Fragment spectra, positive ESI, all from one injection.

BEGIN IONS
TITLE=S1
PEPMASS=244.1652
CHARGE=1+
93.070 6 C7H9+
95.050 3
97.040 5 C4H5N2O+
108.081 2
109.065 3
109.101 3
124.112 4 C8H14N+
134.097 3
135.081 9 C9H11O+
152.107 13 C9H14NO+ (loss of C2H8N2O2)
163.076 2
166.087 2
169.134 5 C9H17N2O+ (loss of C2H5NO2)
181.085 3
195.113 30 C10H15N2O2+ (loss of CH7NO)
209.081 4
212.139 100 C10H18N3O2+ (loss of CH4O)
244.166 10 C11H22N3O3+ precursor
END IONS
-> C11H22N3O3+; most likely C11H21N3O3 as [M+H]+. No structure assigned. (p = 0.86). tR 168 s.

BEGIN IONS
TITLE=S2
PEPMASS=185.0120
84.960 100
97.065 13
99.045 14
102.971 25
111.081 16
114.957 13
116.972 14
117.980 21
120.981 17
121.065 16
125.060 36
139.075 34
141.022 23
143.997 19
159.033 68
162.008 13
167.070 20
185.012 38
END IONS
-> Losses from the precursor: CO2 to 141.022. tR 138 s.

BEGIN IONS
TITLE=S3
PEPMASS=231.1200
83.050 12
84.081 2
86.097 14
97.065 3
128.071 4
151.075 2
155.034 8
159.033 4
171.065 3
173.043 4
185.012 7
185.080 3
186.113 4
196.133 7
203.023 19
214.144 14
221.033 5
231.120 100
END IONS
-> Unknown. tR 139 s.

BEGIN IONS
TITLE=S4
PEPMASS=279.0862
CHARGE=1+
80.949 9
86.061 26
87.045 39 C4H7O2+
89.060 16 C4H9O2+
111.044 46 C6H7O2+
131.071 6 C6H11O3+
149.024 22 C8H5O3+
149.060 6 C9H9O2+
163.076 10 C10H11O2+
191.070 21 C11H11O3+ (loss of C3H4O3)
193.050 7 C10H9O4+ (loss of C4H6O2)
195.123 7
219.066 55 C12H11O4+ (loss of C2H4O2)
221.044 25 C11H9O5+ (loss of C3H6O)
233.080 6
236.150 29
261.076 21 C14H13O5+ (loss of H2O)
279.088 100 C14H15O6+ precursor
END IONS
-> C14H15O6+; most likely C14H14O6 as [M+H]+. No structure assigned. (p = 0.89). tR 132 s.

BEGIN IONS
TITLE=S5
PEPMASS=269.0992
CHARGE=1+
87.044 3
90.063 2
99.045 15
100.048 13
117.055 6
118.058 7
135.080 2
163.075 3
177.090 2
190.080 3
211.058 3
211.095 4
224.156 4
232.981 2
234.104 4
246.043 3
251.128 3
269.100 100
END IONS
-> Low-mass fragments fit 117.055 C5H9O3+, 99.045 C5H7O2+, 87.044 C4H7O2+. tR 186 s.

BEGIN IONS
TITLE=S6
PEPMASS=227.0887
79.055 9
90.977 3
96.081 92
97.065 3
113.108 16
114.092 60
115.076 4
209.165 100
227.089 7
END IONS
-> Unassigned. tR 143 s.

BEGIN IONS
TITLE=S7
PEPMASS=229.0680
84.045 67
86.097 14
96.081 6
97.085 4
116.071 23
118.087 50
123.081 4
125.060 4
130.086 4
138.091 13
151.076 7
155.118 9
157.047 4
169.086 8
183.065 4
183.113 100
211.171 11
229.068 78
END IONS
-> No annotation. tR 144 s.

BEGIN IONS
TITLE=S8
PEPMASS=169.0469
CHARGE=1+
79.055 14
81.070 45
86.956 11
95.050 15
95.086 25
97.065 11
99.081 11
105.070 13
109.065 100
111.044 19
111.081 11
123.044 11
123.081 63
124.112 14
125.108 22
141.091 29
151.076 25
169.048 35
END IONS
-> Best ion formula, uncertain: C6H10NaO4+. The call may need more than this one scan. Some main peaks are unassigned, so the spectrum may be mixed. tR 139 s.

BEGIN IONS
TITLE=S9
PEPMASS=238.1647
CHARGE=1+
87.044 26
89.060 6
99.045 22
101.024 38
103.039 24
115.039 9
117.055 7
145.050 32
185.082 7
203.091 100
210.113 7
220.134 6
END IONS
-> Best ion formula, uncertain: C10H24NO5+. Another ion of the same compound would help confirm this. tR 157 s.

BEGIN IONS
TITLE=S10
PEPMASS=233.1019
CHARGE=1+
83.050 10 C5H7O+
84.960 9
85.029 7 C4H5O2+
87.008 21 C3H3O3+
87.045 31 C4H7O2+
89.024 41 C3H5O3+
99.008 25 C4H3O3+
99.045 9 C5H7O2+
111.044 8 C6H7O2+
129.055 100 C6H9O3+
157.050 43 C7H9O4+ (loss of C3H8O2)
171.066 11 C8H11O4+ (loss of C2H6O2)
175.060 93 C7H11O5+ (loss of C3H6O)
176.938 8
204.934 9
205.038 8
215.091 67 C10H15O5+ (loss of H2O)
233.101 29 C10H17O6+ precursor
END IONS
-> C10H17O6+; most likely C10H16O6 as [M+H]+. No structure assigned. (p = 0.84). tR 146 s.

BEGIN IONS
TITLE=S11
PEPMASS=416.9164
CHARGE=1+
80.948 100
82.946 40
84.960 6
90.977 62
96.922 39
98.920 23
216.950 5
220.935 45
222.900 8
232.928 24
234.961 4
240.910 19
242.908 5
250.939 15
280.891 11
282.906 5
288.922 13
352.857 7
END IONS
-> Reads as inorganic or metal-containing ion. (p = 0.80). tR 34 s.

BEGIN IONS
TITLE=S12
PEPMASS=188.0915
82.066 2 C5H8N+
84.045 6 C4H6NO+
84.081 9 C5H10N+
86.097 3 C5H12N+
102.092 7 C5H12NO+ (loss of C3H2O3)
114.055 10 C5H8NO2+ (loss of C3H6O2)
128.071 14 C6H10NO2+ (loss of C2H4O2)
129.102 11
130.086 15 C6H12NO2+ (loss of C2H2O2)
142.050 12 C6H8NO3+ (loss of C2H6O)
142.086 7 C7H12NO2+ (loss of CH2O2)
143.081 4
154.086 2
156.077 2
170.081 3 C8H12NO3+ (loss of H2O)
170.117 2
171.112 2
188.092 100 C8H14NO4+ precursor
END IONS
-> C8H14NO4+; most likely C8H13NO4 as [M+H]+. No structure assigned. (p = 0.75). tR 51 s.

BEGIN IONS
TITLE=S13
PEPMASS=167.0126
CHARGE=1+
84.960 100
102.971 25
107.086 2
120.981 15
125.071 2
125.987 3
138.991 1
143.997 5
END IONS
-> Reads as inorganic or metal-containing ion. (p = 0.80). tR 105 s.

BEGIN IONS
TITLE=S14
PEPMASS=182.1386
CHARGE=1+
77.060 1
89.060 25 C4H9O2+ (loss of C3H11NO2)
103.076 100 C5H11O2+ (loss of C2H9NO2)
108.081 2
112.076 2
121.086 2
133.086 10 C6H13O3+ (loss of CH7NO)
140.071 1
147.101 1
154.097 1
164.071 1
164.107 1
165.112 27 C7H17O4+ (loss of NH3)
END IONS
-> Likely Triethylene glycol monomethyl ether, COCCOCCOCCO (C7H16O4, [M+NH4]+). Likely class: Organooxygen compounds. (p = 0.80). tR 128 s.
Candidates for C7H16O4 [M+NH4]+, with the chance of each: Triethylene glycol monomethyl ether, COCCOCCOCCO 0.80; other 0.20

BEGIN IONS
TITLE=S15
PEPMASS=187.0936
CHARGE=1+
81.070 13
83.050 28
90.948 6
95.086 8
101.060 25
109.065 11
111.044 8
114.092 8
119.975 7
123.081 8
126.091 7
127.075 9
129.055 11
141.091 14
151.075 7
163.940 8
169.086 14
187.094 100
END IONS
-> Low-mass fragments fit 129.055 C6H9O3+, 114.092 C6H12NO+, 111.044 C6H7O2+. tR 129 s.

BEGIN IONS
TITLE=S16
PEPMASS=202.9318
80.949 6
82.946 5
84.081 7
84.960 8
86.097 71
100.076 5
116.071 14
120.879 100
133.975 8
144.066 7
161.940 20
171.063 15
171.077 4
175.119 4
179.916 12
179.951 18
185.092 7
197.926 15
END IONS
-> Unknown. tR 37 s.

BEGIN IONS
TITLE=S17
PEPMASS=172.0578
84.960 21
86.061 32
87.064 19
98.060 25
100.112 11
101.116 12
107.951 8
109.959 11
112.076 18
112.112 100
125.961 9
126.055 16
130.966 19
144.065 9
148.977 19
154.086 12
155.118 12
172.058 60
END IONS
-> Low-mass fragments fit 86.061 C4H8NO+. tR 56 s.

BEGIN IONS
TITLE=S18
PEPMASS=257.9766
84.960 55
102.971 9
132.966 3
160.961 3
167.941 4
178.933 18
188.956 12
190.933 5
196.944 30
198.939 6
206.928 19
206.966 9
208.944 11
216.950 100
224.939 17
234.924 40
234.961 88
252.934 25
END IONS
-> Reads as inorganic or metal-containing ion. (p = 0.80). tR 32 s.

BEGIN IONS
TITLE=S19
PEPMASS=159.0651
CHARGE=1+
88.969 4
90.948 5
90.977 4
95.050 6 C6H7O+ (loss of CH2O2 + H2O)
97.065 9 C6H9O+ (loss of CH2O3)
99.044 7 C5H7O2+ (loss of C2H4O2)
101.024 100 C4H5O3+ (loss of C3H6O)
107.951 4
113.060 25 C6H9O2+ (loss of CH2O2)
113.079 8
119.034 3
128.951 21
135.945 11
141.055 17 C7H9O3+ (loss of H2O)
141.091 4
146.961 9
153.956 4
159.065 19 C7H11O4+ precursor
END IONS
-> C7H11O4+; most likely C7H10O4 as [M+H]+. No structure assigned. (p = 0.80). tR 125 s.
Candidates for C7H10O4 [M+H]+, with the chance of each: 2,2-dimethyl-1,3-dioxepane-4,7-dione, CC1(C)OC(=O)CCC(=O)O1 0.11; 4-oxo-4-prop-2-enoxybutanoic acid, C=CCOC(=O)CCC(=O)O 0.05; 2-ethyl-1,3-dioxepane-4,7-dione, CCC1OC(=O)CCC(=O)O1 0.04; other 0.80

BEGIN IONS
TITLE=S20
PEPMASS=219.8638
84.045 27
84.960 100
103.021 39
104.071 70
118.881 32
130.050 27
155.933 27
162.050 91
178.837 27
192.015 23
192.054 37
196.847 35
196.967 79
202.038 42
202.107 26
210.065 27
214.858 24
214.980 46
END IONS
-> Not annotated. tR 37 s.

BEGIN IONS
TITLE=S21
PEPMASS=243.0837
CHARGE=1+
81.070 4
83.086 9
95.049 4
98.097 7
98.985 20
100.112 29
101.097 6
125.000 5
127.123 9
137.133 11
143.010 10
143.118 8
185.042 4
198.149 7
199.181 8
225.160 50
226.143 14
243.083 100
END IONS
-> Low-mass fragments fit 101.097 C6H13O+, 83.086 C6H11+, 81.070 C6H9+. tR 163 s.

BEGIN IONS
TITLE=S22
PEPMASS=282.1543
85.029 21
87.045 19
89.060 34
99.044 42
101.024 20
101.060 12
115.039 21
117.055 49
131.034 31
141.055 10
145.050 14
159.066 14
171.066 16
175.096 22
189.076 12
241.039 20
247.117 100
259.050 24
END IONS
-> Losses from the precursor: H2O + NH3 to 247.117. Candidate ion formulas, none certain: C11H24NO7+, score 0.79. If right, neutral C11H20O7, [M+NH4]+. Under C11H24NO7+: fragment formulas: 247.117 C11H19O6+, 189.076 C8H13O5+, 175.096 C8H15O4+, 171.066 C8H11O4+, 145.050 C6H9O4+, 141.055 C7H9O3+, 131.034 C5H7O4+, 117.055 C5H9O3+, 115.039 C5H7O3+, 101.060 C5H9O2+, 101.024 C4H5O3+, 99.044 C5H7O2+, 89.060 C4H9O2+, 87.045 C4H7O2+, 85.029 C4H5O2+. tR 177 s.

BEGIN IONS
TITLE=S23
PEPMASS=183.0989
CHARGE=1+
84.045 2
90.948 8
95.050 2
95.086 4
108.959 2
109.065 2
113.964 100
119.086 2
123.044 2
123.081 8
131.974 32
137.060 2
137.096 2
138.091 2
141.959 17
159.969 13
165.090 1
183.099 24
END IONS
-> Best ion formula, uncertain: C6H11N6O+. The call may need more than this one scan. Some main peaks are unassigned, so the spectrum may be mixed. tR 146 s.

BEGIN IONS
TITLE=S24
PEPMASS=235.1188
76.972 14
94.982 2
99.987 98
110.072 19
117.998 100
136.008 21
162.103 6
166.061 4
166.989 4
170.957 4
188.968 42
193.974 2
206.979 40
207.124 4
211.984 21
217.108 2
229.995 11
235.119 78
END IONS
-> Ion formula C11H15N4O2+; adduct and structure open. This scan alone may not settle the call. Some main peaks are unassigned, so the spectrum may be mixed. tR 45 s.

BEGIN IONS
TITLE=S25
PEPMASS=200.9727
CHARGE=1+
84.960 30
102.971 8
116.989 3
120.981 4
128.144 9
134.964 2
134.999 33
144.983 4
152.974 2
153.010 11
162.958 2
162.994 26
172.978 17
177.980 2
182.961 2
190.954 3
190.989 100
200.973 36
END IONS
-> Reads as calcium adduct ion (CaC8H3NO3+). (p = 0.93). tR 32 s.

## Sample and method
Mass spectrometer: Q Exactive
Study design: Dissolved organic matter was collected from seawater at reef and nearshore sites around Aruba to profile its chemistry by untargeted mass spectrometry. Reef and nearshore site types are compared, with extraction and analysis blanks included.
Sample metadata: run type: blank; method: C18 reverse phase, Q Exactive
Dataset: DOM samples from Aruba 2019
Accession: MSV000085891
